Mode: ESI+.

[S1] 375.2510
VS, > 60 %:
375.2515 [C21H36NaO4+ (precursor)]
S, 25–60 %:
343.1885
M, 5–25 %:
69.0703 [C5H9+] / 81.0702 [C6H9+] / 96.0178 / 179.0678 [C8H12NaO3+] / 181.0836 [C8H14NaO3+] / 189.1262 / 219.1355 [C12H20NaO2+] / 249.1641 / 262.1540 / 345.2035 [C19H30NaO4+ (loss of C2H6)] / 347.2188 [C19H32NaO4+ (loss of C2H4)] / 357.2399 [C21H34NaO3+ (loss of H2O)]
Call: C21H36NaO4+; most likely C21H36O4 as [M+Na]+. No structure assigned. Estimated probability 0.89. RT 7.4 min.

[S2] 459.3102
VS, > 60 %:
315.2319 [C21H31O2+]
S, 25–60 %:
69.0703 [C5H9+] / 95.0855 [C7H11+] / 149.1325 [C11H17+]
M, 5–25 %:
57.0704 [C4H9+] / 81.0701 [C6H9+] / 83.0857 [C6H11+] / 93.0699 [C7H9+] / 107.0856 [C8H11+] / 109.1012 [C8H13+] / 121.1012 / 135.1168 / 147.1167 / 191.1068 [C12H15O2+]
Call: [M+H]+ of C28H42O5; a weak lead is Chaxine B, CC(C)C(C)C=CC(C)C1CCC2C(=CC(=O)OC3(C)CCC(O)CC3=O)C(=O)CCC21C or something close to it. Class: Prenol lipids. Estimated probability 0.51. RT 7.8 min.
Ranked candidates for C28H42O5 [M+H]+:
  0.41 Chaxine B, CC(C)C(C)C=CC(C)C1CCC2C(=CC(=O)OC3(C)CCC(O)CC3=O)C(=O)CCC21C
  0.16 CC(C)C(C)C=CC(C)C1CCC2C(=CC(=O)OC3CCC(C)(O)C(=O)C3)C(=O)CCC21C
  0.43 other

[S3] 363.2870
VS, > 60 %:
363.2879 [C21H40NaO3+ (precursor)]
M, 5–25 %:
179.1430 [C12H19O+]
W, ≤ 5 %:
69.0702 [C5H9+] / 81.0702 [C6H9+] / 93.0699 [C7H9+] / 95.0856 [C7H11+] / 107.0857 [C8H11+] / 121.1012 / 123.0806 [C8H11O+] / 135.1168 / 183.1375 [C11H19O2+] / 223.1309 [C11H20NaO3+] / 236.1571 / 331.2632
Call: Ion formula probably C21H40NaO3+. This ion alone may not settle the call. Estimated probability 0.78. RT 7.1 min.

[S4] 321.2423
VS, > 60 %:
177.0910 [C11H13O2+] / 321.2422 [C20H33O3+ (precursor)]
M, 5–25 %:
57.0704 [C4H9+] / 83.0857 [C6H11+] / 85.0649 [C5H9O+] / 111.0805 [C7H11O+] / 139.0753 [C8H11O2+] / 157.0861 [C8H13O3+] / 187.1117 / 189.1121 / 205.1224 [C13H17O2+] / 243.1745 [C17H23O+ (loss of C3H10O2)] / 289.1798 / 293.2110 [C18H29O3+ (loss of C2H4)]
Call: Ion formula C20H33O3+; adduct and structure open. This scan alone may not settle the call. Estimated probability 0.96. RT 7.3 min.

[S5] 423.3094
VS, > 60 %:
221.1900 [C15H25O+]
S, 25–60 %:
95.0856 [C7H11+] / 107.0855 [C8H11+] / 109.1013 [C8H13+] / 121.1011
M, 5–25 %:
69.0703 [C5H9+] / 71.0859 [C5H11+] / 81.0701 [C6H9+] / 119.0855 [C9H11+] / 135.1168 / 147.1167 / 275.2007 [C18H27O2+] / 373.2737 [C24H37O3+ (loss of CH6O2)] / 391.2838 [C24H39O4+ (loss of CH4O)]
Call: Ion formula probably C25H43O5+. This ion alone may not settle the call. Estimated probability 0.87. RT 7.9 min.

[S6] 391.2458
VS, > 60 %:
391.2452 [C21H36NaO5+ (precursor)]
S, 25–60 %:
69.0702 [C5H9+] / 81.0701 [C6H9+] / 95.0854 [C7H11+] / 107.0855 [C8H11+]
M, 5–25 %:
71.0858 [C5H11+] / 83.0857 [C6H11+] / 109.1013 [C8H13+] / 127.0389 [C6H7O3+] / 145.1011 / 157.1011 [C12H13+] / 265.1588 / 359.2191 [C20H32NaO4+ (loss of CH4O)] / 373.2870
Call: C21H36NaO5+; most likely C21H36O5 as [M+Na]+. No structure assigned. Estimated probability 0.88. RT 7.8 min.

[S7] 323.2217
VS, > 60 %:
291.1943
S, 25–60 %:
67.0546 [C5H7+] / 71.0859 [C5H11+] / 81.0701 [C6H9+] / 93.0700 [C7H9+] / 95.0856 [C7H11+] / 99.0805 [C6H11O+] / 125.0962 [C8H13O+] / 245.1902 [C17H25O+ (loss of C2H6O3)] / 277.2165 [C18H29O2+ (loss of CH2O2)] / 323.2222 [C19H31O4+ (precursor)]
M, 5–25 %:
83.0858 [C6H11+] / 107.0856 [C8H11+] / 121.1012
Call: Ion formula C19H31O4+; adduct and structure open. Estimated probability 1.00. RT 7.1 min.

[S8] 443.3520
VS, > 60 %:
188.0706
S, 25–60 %:
69.0702 [C5H9+] / 81.0701 [C6H9+] / 83.0857 [C6H11+] / 95.0856 [C7H11+] / 107.0856 [C8H11+] / 109.1014 [C8H13+] / 159.0919 / 177.0911 [C11H13O2+] / 205.0973 / 443.3571 [C29H47O3+ (precursor)]
M, 5–25 %:
57.0704 [C4H9+] / 123.1169 [C9H15+] / 146.0602
Call: Ion formula C29H47O3+; adduct and structure open. This scan alone may not settle the call. Estimated probability 0.98. RT 7.9 min.
Ranked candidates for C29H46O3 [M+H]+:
  0.30 7-Oxocholesteryl acetate, CC(=O)OC1CCC2(C)C(=CC(=O)C3C2CCC2(C)C(C(C)CCCC(C)C)CCC32)C1
  0.70 other

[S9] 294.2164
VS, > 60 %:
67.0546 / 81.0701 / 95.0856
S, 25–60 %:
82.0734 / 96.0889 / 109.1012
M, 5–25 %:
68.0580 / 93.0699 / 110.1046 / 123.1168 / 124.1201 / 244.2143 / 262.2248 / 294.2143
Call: Low-mass fragments fit 123.1168 C9H15+, 109.1012 C8H13+, 95.0856 C7H11+, 93.0699 C7H9+, 81.0701 C6H9+, 67.0546 C5H7+. No confident formula. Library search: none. RT 7.3 min.

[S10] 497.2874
VS, > 60 %:
497.2880 [C28H42NaO6+ (precursor)]
S, 25–60 %:
371.2195 [C21H32NaO4+]
M, 5–25 %:
81.0701 [C6H9+] / 95.0857 [C7H11+] / 107.0856 [C8H11+] / 109.1012 [C8H13+] / 119.0856 [C9H11+] / 121.1014 / 123.1168 [C9H15+] / 133.1013 / 135.1167 / 147.1168 / 159.1167 / 161.1326 [C12H17+]
Call: Ion formula probably C28H42NaO6+. This ion alone may not settle the call. Estimated probability 0.88. RT 7.1 min.

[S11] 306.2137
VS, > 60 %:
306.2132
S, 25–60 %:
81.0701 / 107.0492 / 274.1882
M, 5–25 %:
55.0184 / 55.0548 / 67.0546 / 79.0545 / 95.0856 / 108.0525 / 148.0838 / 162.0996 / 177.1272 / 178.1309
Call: Neutral losses: CH4O to 274.1882. Low-mass fragments fit 95.0856 C7H11+, 81.0701 C6H9+, 79.0545 C6H7+, 67.0546 C5H7+, 55.0548 C4H7+, 55.0184 C3H3O+. No confident formula. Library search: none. RT 7.4 min.

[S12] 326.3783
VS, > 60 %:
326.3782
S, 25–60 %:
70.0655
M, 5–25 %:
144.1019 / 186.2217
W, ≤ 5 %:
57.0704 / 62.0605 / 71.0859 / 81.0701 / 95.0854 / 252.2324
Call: Ion formula C22H48N+; adduct and structure open. RT 7.5 min.

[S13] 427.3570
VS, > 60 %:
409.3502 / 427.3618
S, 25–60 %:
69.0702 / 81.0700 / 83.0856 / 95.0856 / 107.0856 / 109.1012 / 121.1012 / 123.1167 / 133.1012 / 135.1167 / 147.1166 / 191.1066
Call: Low-mass fragments fit 123.1167 C9H15+, 109.1012 C8H13+, 107.0856 C8H11+, 95.0856 C7H11+, 83.0856 C6H11+, 81.0700 C6H9+, 69.0702 C5H9+. No confident formula. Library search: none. RT 7.1 min.

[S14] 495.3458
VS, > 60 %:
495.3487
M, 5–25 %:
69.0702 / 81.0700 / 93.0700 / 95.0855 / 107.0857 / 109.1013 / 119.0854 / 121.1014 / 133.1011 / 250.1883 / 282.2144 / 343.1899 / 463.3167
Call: Formula candidates: C32H47O4+ 0.65. Under C32H47O4+: main product ions: 343.1899 C21H27O4+, 119.0854 C9H11+, 109.1013 C8H13+, 107.0857 C8H11+, 95.0855 C7H11+, 93.0700 C7H9+, 81.0700 C6H9+, 69.0702 C5H9+. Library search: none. RT 7.3 min.

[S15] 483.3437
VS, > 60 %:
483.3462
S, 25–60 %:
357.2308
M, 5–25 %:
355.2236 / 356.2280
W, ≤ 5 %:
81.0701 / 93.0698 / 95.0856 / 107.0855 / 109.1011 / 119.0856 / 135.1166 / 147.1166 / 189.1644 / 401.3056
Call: Ion formula probably C29H48NaO4+. This ion alone may not settle the call. RT 7.8 min.

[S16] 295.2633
VS, > 60 %:
69.0703 [C5H9+] / 81.0701 [C6H9+] / 83.0857 [C6H11+] / 95.0856 [C7H11+] / 97.1012 [C7H13+] / 109.1012 [C8H13+] / 245.2266 [C18H29+ (loss of CH6O2)] / 263.2371 [C18H31O+ (loss of CH4O)]
S, 25–60 %:
67.0546 [C5H7+] / 93.0700 [C7H9+] / 107.0855 [C8H11+] / 121.1012 / 133.1012 / 149.1325 [C11H17+]
Call: Tentatively the lipid FA 18:1;O methyl ester (C19H36O3, [M+H-H2O]+). Estimated probability 0.66. RT 7.6 min.

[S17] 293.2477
VS, > 60 %:
67.0546 [C5H7+] / 81.0701 [C6H9+] / 95.0856 [C7H11+]
S, 25–60 %:
109.1012 [C8H13+]
M, 5–25 %:
69.0702 [C5H9+] / 93.0700 [C7H9+] / 107.0855 [C8H11+] / 121.1012 / 123.1168 [C9H15+] / 135.1168 / 137.1325 [C10H17+] / 173.1326 / 261.2214 [C18H29O+ (loss of CH4O)] / 293.2477 [C19H33O2+ (precursor)]
Call: Tentatively the lipid FA 18:3 methyl ester (C19H32O2, [M+H]+). Estimated probability 0.59. RT 7.4 min.

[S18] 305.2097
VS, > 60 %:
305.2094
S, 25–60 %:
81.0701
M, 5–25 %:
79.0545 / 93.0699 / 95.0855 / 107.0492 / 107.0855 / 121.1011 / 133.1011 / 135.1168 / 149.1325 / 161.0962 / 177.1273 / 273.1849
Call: Low-mass fragments fit 149.1325 C11H17+, 107.0855 C8H11+, 107.0492 C7H7O+, 95.0855 C7H11+, 93.0699 C7H9+, 81.0701 C6H9+, 79.0545 C6H7+. No confident formula. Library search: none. RT 7.2 min.

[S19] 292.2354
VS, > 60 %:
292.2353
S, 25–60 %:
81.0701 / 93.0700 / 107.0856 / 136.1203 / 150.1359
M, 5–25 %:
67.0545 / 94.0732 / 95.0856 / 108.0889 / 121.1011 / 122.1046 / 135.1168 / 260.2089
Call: Ion formula C19H31O2+; adduct and structure open. The selected precursor is its M+1 isotope peak. Estimated probability 0.98. RT 7.4 min.

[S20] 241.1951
VS, > 60 %:
71.0495 / 241.1952 [C18H25+ (precursor)]
S, 25–60 %:
81.0701 [C6H9+] / 171.1169 [C13H15+ (loss of C5H10)] / 185.1325 [C14H17+ (loss of C4H8)]
M, 5–25 %:
93.0699 [C7H9+] / 117.0699 [C9H9+] / 129.0699 [C10H9+] / 131.0856 / 143.0856 [C11H11+ (loss of C7H14)] / 157.1013 [C12H13+ (loss of C6H12)] / 159.1170 / 173.1326 [C13H17+ (loss of C5H8)] / 199.1481 [C15H19+ (loss of C3H6)]
Call: Ion formula probably C18H25+. Estimated probability 0.80. RT 7.5 min.

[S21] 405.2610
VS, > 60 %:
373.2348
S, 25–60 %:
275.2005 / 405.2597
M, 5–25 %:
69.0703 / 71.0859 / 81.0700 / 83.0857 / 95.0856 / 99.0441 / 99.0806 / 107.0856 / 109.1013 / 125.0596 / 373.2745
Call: Neutral losses: CH4O to 373.2348. Low-mass fragments fit 125.0596 C7H9O2+, 109.1013 C8H13+, 107.0856 C8H11+, 99.0806 C6H11O+, 99.0441 C5H7O2+, 95.0856 C7H11+, 83.0857 C6H11+, 81.0700 C6H9+, 71.0859 C5H11+, 69.0703 C5H9+. No confident formula. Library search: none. RT 7.9 min.

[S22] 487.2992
VS, > 60 %:
375.1721 [C21H28O4P+]
S, 25–60 %:
57.0704 [C4H9+] / 263.0468 [C13H12O4P+] / 319.1095 [C17H20O4P+]
M, 5–25 %:
431.2347 [C25H36O4P+ (loss of C4H8)]
W, ≤ 5 %:
95.0855 / 109.1011 / 121.1011
Call: Ion formula probably C29H44O4P+. Estimated probability 0.66. RT 7.2 min.
Ranked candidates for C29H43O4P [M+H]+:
  0.30 CC(C)(C)c1cc2c(c(C(C)(C)C)c1)OP(=O)(O)Oc1c(cc(C(C)(C)C)cc1C(C)(C)C)C2
  0.05 COP1(=O)Oc2c(cc(C(C)(C)C)cc2C(C)(C)C)-c2cc(C(C)(C)C)cc(C(C)(C)C)c2O1
  0.04 CC(C)(C)c1ccc2c(C(C)(C)C)c1Cc1c(C(C)(C)C)ccc(c1C(C)(C)C)OP(=O)(O)O2
  0.04 CC(C)(C)c1cc(C(C)(C)C)c2cc1Cc1cc(c(C(C)(C)C)cc1C(C)(C)C)OP(=O)(O)O2
  0.57 other

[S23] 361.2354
VS, > 60 %:
361.2351 [C20H34NaO4+ (precursor)]
S, 25–60 %:
343.2244 [C20H32NaO3+ (loss of H2O)]
M, 5–25 %:
69.0701 [C5H9+] / 81.0701 [C6H9+] / 83.0856 [C6H11+] / 93.0699 [C7H9+] / 95.0855 [C7H11+] / 107.0855 [C8H11+] / 133.1013 / 135.0804 [C9H11O+] / 137.0597 [C8H9O2+] / 147.1171 / 149.0958 [C10H13O+] / 177.1276 [C12H17O+]
Call: Ion formula probably C20H34NaO4+. Estimated probability 0.67. RT 7.7 min.

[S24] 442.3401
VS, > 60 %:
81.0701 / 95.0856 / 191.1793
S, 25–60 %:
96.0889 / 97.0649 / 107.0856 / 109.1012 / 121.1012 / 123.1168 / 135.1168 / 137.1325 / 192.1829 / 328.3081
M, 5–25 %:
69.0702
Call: C29H45O3+; most likely C29H44O3 as [M+H]+. No structure assigned. Class: Prenol lipids. The selected precursor is its M+1 isotope peak. Estimated probability 0.76. RT 7.1 min.

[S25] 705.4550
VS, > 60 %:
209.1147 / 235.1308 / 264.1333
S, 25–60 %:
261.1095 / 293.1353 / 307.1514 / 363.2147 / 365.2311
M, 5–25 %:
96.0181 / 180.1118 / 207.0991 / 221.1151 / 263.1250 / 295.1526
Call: Formula candidates: C38H66NaO10+ 0.15. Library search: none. RT 7.9 min.

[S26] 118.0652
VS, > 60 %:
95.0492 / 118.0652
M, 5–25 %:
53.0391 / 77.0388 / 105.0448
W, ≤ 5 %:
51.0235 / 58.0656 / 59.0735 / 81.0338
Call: Ion formula probably C8H8N+. RT 7.5 min.

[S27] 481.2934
VS, > 60 %:
481.2931 [C28H42NaO5+ (precursor)]
S, 25–60 %:
355.2242 [C21H32NaO3+]
M, 5–25 %:
109.1010 [C8H13+]
W, ≤ 5 %:
67.0547 [C5H7+] / 81.0701 [C6H9+] / 93.0698 [C7H9+] / 95.0856 [C7H11+] / 107.0854 [C8H11+] / 119.0852 [C9H11+] / 121.1011 / 135.1172 / 147.1164 / 159.1164 / 189.1636 [C14H21+]
Call: C28H42NaO5+; most likely C28H42O5 as [M+Na]+. No structure assigned. This scan alone may not settle the call. Estimated probability 0.85. RT 7.6 min.

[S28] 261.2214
VS, > 60 %:
243.2108 [C18H27+ (loss of H2O)] / 261.2213 [C18H29O+ (precursor)]
S, 25–60 %:
81.0701 [C6H9+] / 93.0699 [C7H9+] / 107.0855 [C8H11+] / 121.1012 / 131.0855 / 135.1167
M, 5–25 %:
67.0546 [C5H7+] / 79.0544 [C6H7+] / 95.0855 [C7H11+] / 145.1011 / 149.1325 [C11H17+] / 173.1325 [C13H17+ (loss of C5H12O)]
Call: Tentatively the lipid FA 18:3 (C18H30O2, [M+H-H2O]+). Estimated probability 0.54. RT 7.3 min.

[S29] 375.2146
VS, > 60 %:
69.0703 [C5H9+] / 249.1639 [C19H21+]
S, 25–60 %:
83.0858 [C6H11+] / 157.1011 [C12H13+] / 250.1715 [C19H22+•] / 251.1798 [C19H23+] / 375.2123 [C20H32NaO5+ (precursor)]
M, 5–25 %:
57.0703 [C4H9+] / 81.0702 [C6H9+] / 95.0856 [C7H11+] / 121.1009 / 209.1326 / 223.1487 [C17H19+] / 235.1483 [C18H19+]
Call: Ion formula probably C20H32NaO5+. Estimated probability 0.57. RT 7.5 min.

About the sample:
Source given for the study: environmental samples
Instrument: Q Exactive
Preparation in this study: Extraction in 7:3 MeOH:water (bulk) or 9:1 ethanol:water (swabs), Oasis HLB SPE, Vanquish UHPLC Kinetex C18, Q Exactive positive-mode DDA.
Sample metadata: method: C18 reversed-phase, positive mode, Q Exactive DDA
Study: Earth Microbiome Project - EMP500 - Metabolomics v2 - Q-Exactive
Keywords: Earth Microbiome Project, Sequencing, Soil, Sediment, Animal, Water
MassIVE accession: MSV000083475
